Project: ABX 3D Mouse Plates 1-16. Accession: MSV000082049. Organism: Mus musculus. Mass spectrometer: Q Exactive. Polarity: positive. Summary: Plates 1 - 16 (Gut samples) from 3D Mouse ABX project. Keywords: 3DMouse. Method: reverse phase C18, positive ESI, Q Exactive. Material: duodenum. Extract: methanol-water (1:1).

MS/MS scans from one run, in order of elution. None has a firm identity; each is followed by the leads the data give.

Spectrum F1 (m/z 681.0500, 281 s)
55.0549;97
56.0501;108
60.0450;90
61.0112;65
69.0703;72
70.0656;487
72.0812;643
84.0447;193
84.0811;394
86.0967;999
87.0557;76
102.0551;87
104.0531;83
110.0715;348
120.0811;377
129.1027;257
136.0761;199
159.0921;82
Fragments with one fitting formula: 159.0921 C10H11N2+, 136.0761 C8H10NO+, 120.0811 C8H10N+, 110.0715 C5H8N3+, 102.0551 C4H8NO2+, 87.0557 C3H7N2O+, 86.0967 C5H12N+, 84.0811 C5H10N+, 84.0447 C4H6NO+, 72.0812 C4H10N+, 70.0656 C4H8N+, 69.0703 C5H9+, 60.0450 C2H6NO+, 56.0501 C3H6N+, 55.0549 C4H7+. Commonly read as 136.0761 (tyrosine immonium), 120.0811 (phenylalanine immonium), 110.0715 (histidine immonium), though other structures fit.

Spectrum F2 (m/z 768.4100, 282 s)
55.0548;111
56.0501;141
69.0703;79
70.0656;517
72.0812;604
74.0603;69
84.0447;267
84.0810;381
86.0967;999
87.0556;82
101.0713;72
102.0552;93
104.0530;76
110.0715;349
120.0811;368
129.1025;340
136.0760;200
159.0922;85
Fragments with one fitting formula: 159.0922 C10H11N2+, 136.0760 C8H10NO+, 120.0811 C8H10N+, 110.0715 C5H8N3+, 102.0552 C4H8NO2+, 101.0713 C4H9N2O+, 87.0556 C3H7N2O+, 86.0967 C5H12N+, 84.0810 C5H10N+, 84.0447 C4H6NO+, 74.0603 C3H8NO+, 72.0812 C4H10N+, 70.0656 C4H8N+, 69.0703 C5H9+, 56.0501 C3H6N+, 55.0548 C4H7+. Commonly read as 136.0760 (tyrosine immonium), 120.0811 (phenylalanine immonium), 110.0715 (histidine immonium), though other structures fit.

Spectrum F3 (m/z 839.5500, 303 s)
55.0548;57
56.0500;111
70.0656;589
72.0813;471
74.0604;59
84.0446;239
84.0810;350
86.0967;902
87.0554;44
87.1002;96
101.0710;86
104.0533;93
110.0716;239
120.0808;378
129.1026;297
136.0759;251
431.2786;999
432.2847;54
Fragments with one fitting formula: 136.0759 C8H10NO+, 120.0808 C8H10N+, 110.0716 C5H8N3+, 101.0710 C4H9N2O+, 86.0967 C5H12N+, 84.0810 C5H10N+, 84.0446 C4H6NO+, 74.0604 C3H8NO+, 72.0813 C4H10N+, 70.0656 C4H8N+, 56.0500 C3H6N+, 55.0548 C4H7+. Commonly read as 136.0759 (tyrosine immonium), 120.0808 (phenylalanine immonium), 110.0716 (histidine immonium), though other structures fit.

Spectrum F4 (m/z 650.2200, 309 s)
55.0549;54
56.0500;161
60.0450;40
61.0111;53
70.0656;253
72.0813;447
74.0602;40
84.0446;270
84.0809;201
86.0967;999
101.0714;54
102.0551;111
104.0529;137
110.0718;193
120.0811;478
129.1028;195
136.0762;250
Fragments with one fitting formula: 136.0762 C8H10NO+, 120.0811 C8H10N+, 102.0551 C4H8NO2+, 101.0714 C4H9N2O+, 86.0967 C5H12N+, 84.0809 C5H10N+, 84.0446 C4H6NO+, 72.0813 C4H10N+, 70.0656 C4H8N+, 56.0500 C3H6N+, 55.0549 C4H7+. Commonly read as 136.0762 (tyrosine immonium), 120.0811 (phenylalanine immonium), 86.0967 (leucine or isoleucine immonium), though other structures fit. Tentative formulas, best first: C29H36N3O14+ 0.20.

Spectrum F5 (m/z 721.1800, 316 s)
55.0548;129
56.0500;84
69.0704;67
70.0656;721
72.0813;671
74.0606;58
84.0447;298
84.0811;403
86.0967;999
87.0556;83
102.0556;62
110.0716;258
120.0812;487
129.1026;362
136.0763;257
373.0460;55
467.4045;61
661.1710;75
Fragments with one fitting formula: 136.0763 C8H10NO+, 120.0812 C8H10N+, 110.0716 C5H8N3+, 102.0556 C4H8NO2+, 87.0556 C3H7N2O+, 86.0967 C5H12N+, 84.0811 C5H10N+, 84.0447 C4H6NO+, 74.0606 C3H8NO+, 72.0813 C4H10N+, 70.0656 C4H8N+, 69.0704 C5H9+, 56.0500 C3H6N+, 55.0548 C4H7+. Commonly read as 136.0763 (tyrosine immonium), 120.0812 (phenylalanine immonium), 110.0716 (histidine immonium), though other structures fit.

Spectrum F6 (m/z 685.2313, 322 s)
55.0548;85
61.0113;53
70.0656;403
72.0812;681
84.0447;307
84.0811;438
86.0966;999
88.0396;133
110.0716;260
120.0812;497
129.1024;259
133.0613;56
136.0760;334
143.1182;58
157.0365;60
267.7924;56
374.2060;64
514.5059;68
Fragments with one fitting formula: 143.1182 C7H15N2O+, 136.0760 C8H10NO+, 120.0812 C8H10N+, 110.0716 C5H8N3+, 88.0396 C3H6NO2+, 86.0966 C5H12N+, 84.0811 C5H10N+, 84.0447 C4H6NO+, 72.0812 C4H10N+, 70.0656 C4H8N+, 55.0548 C4H7+. Commonly read as 136.0760 (tyrosine immonium), 120.0812 (phenylalanine immonium), 110.0716 (histidine immonium), though other structures fit. Tentative formulas, best first: C27H37N6O15+ 0.17.

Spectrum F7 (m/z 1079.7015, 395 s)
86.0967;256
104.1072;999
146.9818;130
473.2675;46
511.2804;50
Fragments with one fitting formula: 104.1072 C5H14NO+, 86.0967 C5H12N+. Commonly read as 104.1072 (choline), 86.0967 (leucine or isoleucine immonium), though other structures fit.

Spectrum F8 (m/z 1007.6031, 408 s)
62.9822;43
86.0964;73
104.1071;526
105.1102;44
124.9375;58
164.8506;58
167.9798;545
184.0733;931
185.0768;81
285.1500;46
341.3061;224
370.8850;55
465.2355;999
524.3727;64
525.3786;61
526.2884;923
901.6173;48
Fragments with one fitting formula: 104.1071 C5H14NO+, 86.0964 C5H12N+. Commonly read as 104.1071 (choline), though other structures fit.

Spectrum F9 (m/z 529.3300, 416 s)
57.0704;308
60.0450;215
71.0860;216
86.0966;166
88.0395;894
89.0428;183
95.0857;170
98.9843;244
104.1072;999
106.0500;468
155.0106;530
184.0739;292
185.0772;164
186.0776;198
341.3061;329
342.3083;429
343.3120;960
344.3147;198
Fragments with one fitting formula: 106.0500 C3H8NO3+, 104.1072 C5H14NO+, 95.0857 C7H11+, 88.0395 C3H6NO2+, 86.0966 C5H12N+, 71.0860 C5H11+, 60.0450 C2H6NO+, 57.0704 C4H9+. Commonly read as 104.1072 (choline), though other structures fit.
